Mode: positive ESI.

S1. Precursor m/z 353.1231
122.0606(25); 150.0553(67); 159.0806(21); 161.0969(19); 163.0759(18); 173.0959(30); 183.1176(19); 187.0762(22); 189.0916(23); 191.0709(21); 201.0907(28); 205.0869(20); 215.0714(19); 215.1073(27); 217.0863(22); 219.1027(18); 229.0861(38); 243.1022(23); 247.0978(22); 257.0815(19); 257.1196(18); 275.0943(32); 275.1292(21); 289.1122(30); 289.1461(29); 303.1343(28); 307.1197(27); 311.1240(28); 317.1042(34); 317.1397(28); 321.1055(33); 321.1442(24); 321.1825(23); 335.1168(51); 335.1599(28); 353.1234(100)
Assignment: Best ion formula, uncertain: C17H21O8+. Observed at 186 s.
Chance of each structure for C17H20O8 [M+H]+: Perenniporide d, CCc1c(OC)cc2c(c1O)C(=O)CC1(OC)OC(=O)C(O)CC21O (0.05) | CC(=O)OCC12C(C=C(C)C(=O)C1O)OC1C(=O)C(O)C2(C)C12CO2 (0.05) | none of these (0.90)
Peak formulas, by exact mass: 353.1234: C17H21O8+ (precursor) | 317.1042: C17H17O6+ (2 H2O lost) | 307.1197: C16H19O6+ (CH2O2 lost) | 275.1292: C16H19O4+ (CH2O4 lost) | 257.1196: C16H17O3+ (CH4O5 lost) | 257.0815: C15H13O4+ (C2H8O4 lost) | 247.0978: C14H15O4+ | 243.1022: C15H15O3+ | 229.0861: C14H13O3+ | 219.1027: C13H15O3+ | 217.0863: C13H13O3+ | 215.1073: C14H15O2+ | 215.0714: C13H11O3+ | 205.0869: C12H13O3+ | 191.0709: C11H11O3+ | 189.0916: C12H13O2+ | 187.0762: C12H11O2+ | 183.1176: C14H15+ | 173.0959: C12H13O+ | 163.0759: C10H11O2+ | 161.0969: C11H13O+ | 159.0806: C11H11O+

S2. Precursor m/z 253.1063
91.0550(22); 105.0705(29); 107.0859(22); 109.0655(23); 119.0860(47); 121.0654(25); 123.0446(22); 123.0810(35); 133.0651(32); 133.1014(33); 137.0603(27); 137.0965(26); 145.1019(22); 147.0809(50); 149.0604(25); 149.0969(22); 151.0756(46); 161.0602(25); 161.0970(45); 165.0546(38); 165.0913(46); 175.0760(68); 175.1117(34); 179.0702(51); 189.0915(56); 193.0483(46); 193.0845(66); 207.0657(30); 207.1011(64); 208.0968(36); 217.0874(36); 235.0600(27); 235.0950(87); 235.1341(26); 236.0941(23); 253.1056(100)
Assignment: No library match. No formula scored well. Losses from the precursor: CH2O2 to 207.1011, C2H6O to 207.0657, CH2O2 + H2O to 189.0915, C5H8O4 to 121.0654. Low-mass fragments fit 149.0969 C10H13O+, 145.1019 C11H13+, 133.1014 C10H13+, 123.0810 C8H11O+, 123.0446 C7H7O2+, 121.0654 C8H9O+, 119.0860 C9H11+, 109.0655 C7H9O+, 107.0859 C8H11+, 105.0705 C8H9+, 91.0550 C7H7+. Observed at 186 s.

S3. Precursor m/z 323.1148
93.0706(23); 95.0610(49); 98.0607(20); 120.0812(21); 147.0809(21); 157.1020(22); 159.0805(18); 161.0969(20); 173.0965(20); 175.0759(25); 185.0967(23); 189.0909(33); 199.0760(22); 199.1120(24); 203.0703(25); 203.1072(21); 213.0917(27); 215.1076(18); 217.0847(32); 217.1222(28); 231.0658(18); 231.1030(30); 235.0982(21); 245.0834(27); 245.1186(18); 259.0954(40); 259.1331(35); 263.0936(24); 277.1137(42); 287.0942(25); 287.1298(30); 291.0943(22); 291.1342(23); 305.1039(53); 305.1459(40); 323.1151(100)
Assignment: Likely calcium adduct ion: CaC13H24O5Na+. Observed at 187 s.

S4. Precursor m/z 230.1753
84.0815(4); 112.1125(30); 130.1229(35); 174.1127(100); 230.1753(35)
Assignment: Likely Icaridin, CCC(C)OC(=O)N1CCCCC1CCO (C12H23NO3, [M+H]+). Likely class: Piperidines. Observed at 188 s.
Chance of each structure for C12H23NO3 [M+H]+: Icaridin, CCC(C)OC(=O)N1CCCCC1CCO (0.81) | none of these (0.19)
Peak formulas, by exact mass: 230.1753: C12H24NO3+ (precursor) | 174.1127: C8H16NO3+ (*OC(=O)N1CCCCC1CCO) | 130.1229: C7H16NO+ (*N1CCCCC1CCO) | 112.1125: C7H14N+ | 84.0815: C5H10N+ tetrahydropyridinium (piperidine type)

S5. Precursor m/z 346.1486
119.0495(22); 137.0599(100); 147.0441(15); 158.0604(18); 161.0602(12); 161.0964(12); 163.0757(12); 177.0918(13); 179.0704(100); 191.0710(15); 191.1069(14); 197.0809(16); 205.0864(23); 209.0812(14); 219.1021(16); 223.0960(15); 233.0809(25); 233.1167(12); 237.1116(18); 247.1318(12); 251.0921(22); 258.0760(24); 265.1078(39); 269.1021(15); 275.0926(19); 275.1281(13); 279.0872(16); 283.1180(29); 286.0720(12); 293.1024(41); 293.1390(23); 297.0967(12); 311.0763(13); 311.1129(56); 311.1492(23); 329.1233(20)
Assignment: C15H24NO8+; most likely C15H20O8 as [M+NH4]+. No structure assigned. Observed at 189 s.
Peak formulas, by exact mass: 329.1233: C15H21O8+ (NH3 lost) | 311.1129: C15H19O7+ (H2O + NH3 lost) | 293.1024: C15H17O6+ (2 H2O + NH3 lost) | 283.1180: C14H19O6+ (CH5NO2 lost) | 279.0872: C14H15O6+ (CH9NO2 lost) | 275.0926: C15H15O5+ (H9NO3 lost) | 269.1021: C13H17O6+ (C2H7NO2 lost) | 265.1078: C14H17O5+ (CH7NO3 lost) | 251.0921: C13H15O5+ (C2H9NO3 lost) | 233.0809: C13H13O4+ | 219.1021: C13H15O3+ | 209.0812: C11H13O4+ | 205.0864: C12H13O3+ | 197.0809: C10H13O4+ | 191.1069: C12H15O2+ | 179.0704: C10H11O3+ | 177.0918: C11H13O2+ | 163.0757: C10H11O2+ | 161.0964: C11H13O+ | 161.0602: C10H9O2+ | 158.0604: C10H8NO+ | 147.0441: C9H7O2+ | 137.0599: C8H9O2+ | 119.0495: C8H7O+

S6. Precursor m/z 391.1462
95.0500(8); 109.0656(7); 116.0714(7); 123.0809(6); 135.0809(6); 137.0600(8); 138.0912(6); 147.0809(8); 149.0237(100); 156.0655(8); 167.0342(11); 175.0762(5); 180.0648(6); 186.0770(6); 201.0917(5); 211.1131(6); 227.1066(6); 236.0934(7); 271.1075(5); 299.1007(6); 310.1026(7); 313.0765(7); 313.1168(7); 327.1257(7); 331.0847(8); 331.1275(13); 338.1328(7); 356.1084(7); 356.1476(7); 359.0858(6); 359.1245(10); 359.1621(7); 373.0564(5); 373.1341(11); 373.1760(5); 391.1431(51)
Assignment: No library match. Tentative formulas, best first: C14H23N4O9+ 0.25. Losses from the precursor: C2H4O2 to 331.1275. Low-mass fragments fit 123.0809 C8H11O+, 116.0714 C5H10NO2+, 109.0656 C7H9O+, 95.0500 C6H7O+. Observed at 191 s.

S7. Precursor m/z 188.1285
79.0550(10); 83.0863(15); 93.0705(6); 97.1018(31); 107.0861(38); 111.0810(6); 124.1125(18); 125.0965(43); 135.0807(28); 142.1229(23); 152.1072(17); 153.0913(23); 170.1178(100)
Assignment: Tentatively 9-amino-9-oxononanoic acid, NC(=O)CCCCCCCC(=O)O (C9H17NO3, [M+H]+). Likely class: Fatty Acyls. Observed at 192 s.
Chance of each structure for C9H17NO3 [M+H]+: 9-amino-9-oxononanoic acid, NC(=O)CCCCCCCC(=O)O (0.53) | 8-amino-7-oxononanoic acid, CC(N)C(=O)CCCCCC(=O)O (0.07) | 8-amino-2-methyl-8-oxooctanoic acid, CC(CCCCCC(N)=O)C(=O)O (0.05) | none of these (0.35)
Peak formulas, by exact mass: 170.1178: C9H16NO2+ (H2O lost) | 153.0913: C9H13O2+ (H2O + NH3 lost) | 152.1072: C9H14NO+ (2 H2O lost) | 142.1229: C8H16NO+ (CH2O2 lost) | 135.0807: C9H11O+ (2 H2O + NH3 lost) | 125.0965: C8H13O+ (CH5NO2 lost) | 124.1125: C8H14N+ (CH2O2 + H2O lost) | 111.0810: C7H11O+ (C2H7NO2 lost) | 107.0861: C8H11+ (CH7NO3 lost) | 97.1018: C7H13+ (C2H5NO3 lost) | 93.0705: C7H9+ (C2H9NO3 lost) | 83.0863: C6H11+ | 79.0550: C6H7+

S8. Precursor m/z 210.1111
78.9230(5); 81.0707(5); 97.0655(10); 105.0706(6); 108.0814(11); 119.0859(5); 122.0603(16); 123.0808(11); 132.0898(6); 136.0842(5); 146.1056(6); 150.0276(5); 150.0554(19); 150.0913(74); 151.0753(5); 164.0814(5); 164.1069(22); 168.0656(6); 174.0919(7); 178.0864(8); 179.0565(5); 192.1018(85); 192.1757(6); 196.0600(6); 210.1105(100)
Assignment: The ion is C9H17NNaO3+. Another ion of the same compound would help confirm this. Observed at 192 s.

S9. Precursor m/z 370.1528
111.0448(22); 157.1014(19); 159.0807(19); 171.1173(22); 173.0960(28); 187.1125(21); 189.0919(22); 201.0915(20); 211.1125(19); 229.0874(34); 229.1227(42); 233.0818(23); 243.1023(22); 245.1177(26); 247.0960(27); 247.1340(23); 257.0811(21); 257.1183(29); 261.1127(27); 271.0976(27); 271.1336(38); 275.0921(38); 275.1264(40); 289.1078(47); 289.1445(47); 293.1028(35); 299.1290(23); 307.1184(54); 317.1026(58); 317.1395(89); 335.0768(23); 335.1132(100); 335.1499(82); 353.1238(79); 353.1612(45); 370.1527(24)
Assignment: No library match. No formula scored well. Low-mass fragments fit 171.1173 C13H15+, 157.1014 C12H13+, 111.0448 C6H7O2+. Observed at 192 s.

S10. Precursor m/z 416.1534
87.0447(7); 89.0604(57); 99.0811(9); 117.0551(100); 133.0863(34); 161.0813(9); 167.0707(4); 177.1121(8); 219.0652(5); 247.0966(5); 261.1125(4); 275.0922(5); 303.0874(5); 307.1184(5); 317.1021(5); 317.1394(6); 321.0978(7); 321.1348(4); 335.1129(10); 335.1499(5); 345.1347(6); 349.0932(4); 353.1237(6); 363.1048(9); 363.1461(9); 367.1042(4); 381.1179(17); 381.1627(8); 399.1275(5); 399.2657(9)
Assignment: C18H26NO10+; most likely C18H22O10 as [M+NH4]+. No structure assigned. Observed at 194 s.
Peak formulas, by exact mass: 367.1042: C17H19O9+ (CH7NO lost) | 353.1237: C17H21O8+ (CH5NO2 lost) | 349.0932: C17H17O8+ (CH9NO2 lost) | 335.1129: C17H19O7+ (CH7NO3 lost) | 321.1348: C17H21O6+ (CH5NO4 lost) | 321.0978: C16H17O7+ (C2H9NO3 lost) | 317.1021: C17H17O6+ (CH9NO4 lost) | 307.1184: C16H19O6+ | 303.0874: C16H15O6+ | 275.0922: C15H15O5+ | 261.1125: C15H17O4+ | 247.0966: C14H15O4+ | 219.0652: C12H11O4+ | 177.1121: C8H17O4+ | 167.0707: C9H11O3+ | 161.0813: C7H13O4+ | 133.0863: C6H13O3+ | 117.0551: C5H9O3+ | 99.0811: C6H11O+ | 89.0604: C4H9O2+ | 87.0447: C4H7O2+

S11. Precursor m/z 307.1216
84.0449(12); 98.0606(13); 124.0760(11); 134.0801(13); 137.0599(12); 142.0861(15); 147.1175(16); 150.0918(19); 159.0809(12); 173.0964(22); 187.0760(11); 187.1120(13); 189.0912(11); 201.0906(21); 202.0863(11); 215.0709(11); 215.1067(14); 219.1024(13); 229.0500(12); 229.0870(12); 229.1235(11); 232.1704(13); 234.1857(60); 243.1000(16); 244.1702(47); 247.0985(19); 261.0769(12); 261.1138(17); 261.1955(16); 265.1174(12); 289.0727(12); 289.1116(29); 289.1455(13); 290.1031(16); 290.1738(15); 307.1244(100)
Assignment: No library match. No formula scored well. Losses from the precursor: H2O to 289.1116. Low-mass fragments fit 147.1175 C11H15+, 98.0606 C5H8NO+, 84.0449 C4H6NO+. Observed at 194 s.

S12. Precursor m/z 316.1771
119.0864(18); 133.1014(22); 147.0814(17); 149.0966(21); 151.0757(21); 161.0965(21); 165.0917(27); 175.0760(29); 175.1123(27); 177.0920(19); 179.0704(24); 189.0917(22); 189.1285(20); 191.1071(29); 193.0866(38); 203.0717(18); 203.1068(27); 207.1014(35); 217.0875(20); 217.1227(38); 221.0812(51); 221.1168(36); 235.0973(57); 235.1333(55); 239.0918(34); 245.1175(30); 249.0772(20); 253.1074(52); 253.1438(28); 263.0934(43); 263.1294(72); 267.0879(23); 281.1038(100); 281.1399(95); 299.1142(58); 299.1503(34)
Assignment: C15H26NO6+; most likely C15H22O6 as [M+NH4]+. No structure assigned. Observed at 194 s.
Peak formulas, by exact mass: 299.1503: C15H23O6+ (NH3 lost) | 281.1399: C15H21O5+ (H2O + NH3 lost) | 263.1294: C15H19O4+ (2 H2O + NH3 lost) | 253.1438: C14H21O4+ (CH5NO2 lost) | 253.1074: C13H17O5+ (C2H9NO lost) | 245.1175: C15H17O3+ (H9NO3 lost) | 239.0918: C12H15O5+ (C3H11NO lost) | 235.1333: C14H19O3+ (CH7NO3 lost) | 235.0973: C13H15O4+ (C2H11NO2 lost) | 221.0812: C12H13O4+ (C3H13NO2 lost) | 217.1227: C14H17O2+ (CH9NO4 lost) | 217.0875: C13H13O3+ (C2H13NO3 lost) | 203.1068: C13H15O2+ | 203.0717: C12H11O3+ | 191.1071: C12H15O2+ | 189.1285: C13H17O+ | 189.0917: C12H13O2+ | 175.1123: C12H15O+ | 165.0917: C10H13O2+ | 161.0965: C11H13O+ | 151.0757: C9H11O2+ | 149.0966: C10H13O+ | 147.0814: C10H11O+ | 133.1014: C10H13+ | 119.0864: C9H11+

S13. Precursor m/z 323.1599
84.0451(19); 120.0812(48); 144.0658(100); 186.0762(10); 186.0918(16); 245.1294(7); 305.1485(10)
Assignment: C16H23N2O5+; most likely C16H22N2O5 as [M+H]+. No structure assigned. A better scan would help confirm this. Observed at 195 s.
Peak formulas, by exact mass: 245.1294: C14H17N2O2+ (C2H6O3 lost) | 186.0918: C12H12NO+ | 186.0762: C8H12NO4+ | 144.0658: C6H10NO3+ | 120.0812: C8H10N+ | 84.0451: C4H6NO+

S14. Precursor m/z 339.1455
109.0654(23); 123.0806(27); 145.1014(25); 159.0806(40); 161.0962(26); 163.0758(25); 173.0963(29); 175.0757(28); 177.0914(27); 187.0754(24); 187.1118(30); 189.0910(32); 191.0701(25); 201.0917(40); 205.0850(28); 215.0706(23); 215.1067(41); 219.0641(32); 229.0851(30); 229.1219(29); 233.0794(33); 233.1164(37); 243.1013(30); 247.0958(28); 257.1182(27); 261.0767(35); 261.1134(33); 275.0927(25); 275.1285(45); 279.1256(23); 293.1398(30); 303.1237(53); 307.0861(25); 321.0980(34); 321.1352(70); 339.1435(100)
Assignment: Reads as metal adduct ion. Observed at 196 s.

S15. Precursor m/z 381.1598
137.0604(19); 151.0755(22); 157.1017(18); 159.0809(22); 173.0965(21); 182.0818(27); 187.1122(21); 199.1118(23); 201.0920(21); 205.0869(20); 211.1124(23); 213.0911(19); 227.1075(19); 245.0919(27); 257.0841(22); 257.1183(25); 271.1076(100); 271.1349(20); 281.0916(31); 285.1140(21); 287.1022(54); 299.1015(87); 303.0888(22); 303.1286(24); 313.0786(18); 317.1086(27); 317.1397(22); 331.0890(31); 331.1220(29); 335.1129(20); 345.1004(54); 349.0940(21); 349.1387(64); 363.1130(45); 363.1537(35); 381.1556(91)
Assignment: Likely calcium adduct ion: CaC13H31N3O5S+. A better scan would help confirm this. Observed at 196 s.

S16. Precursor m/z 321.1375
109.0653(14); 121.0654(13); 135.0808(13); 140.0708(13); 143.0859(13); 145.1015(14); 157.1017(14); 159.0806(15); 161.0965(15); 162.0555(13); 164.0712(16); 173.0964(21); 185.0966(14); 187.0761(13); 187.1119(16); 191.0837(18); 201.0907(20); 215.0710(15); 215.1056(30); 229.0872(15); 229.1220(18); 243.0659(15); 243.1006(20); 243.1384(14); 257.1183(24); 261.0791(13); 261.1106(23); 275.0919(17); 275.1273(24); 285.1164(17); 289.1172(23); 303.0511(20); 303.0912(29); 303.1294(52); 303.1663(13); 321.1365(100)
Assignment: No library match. No formula scored well. Losses from the precursor: H2O to 303.1294. Low-mass fragments fit 157.1017 C12H13+, 145.1015 C11H13+, 143.0859 C11H11+, 121.0654 C8H9O+, 109.0653 C7H9O+. Observed at 198 s.

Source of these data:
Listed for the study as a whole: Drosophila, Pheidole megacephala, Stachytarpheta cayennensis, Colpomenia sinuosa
Acquired on: Q Exactive
Material: seawater dissolved organic matter
Latitude and longitude as deposited: 21.63 N, 158.04 W
Extract: methanol (100%)
Method: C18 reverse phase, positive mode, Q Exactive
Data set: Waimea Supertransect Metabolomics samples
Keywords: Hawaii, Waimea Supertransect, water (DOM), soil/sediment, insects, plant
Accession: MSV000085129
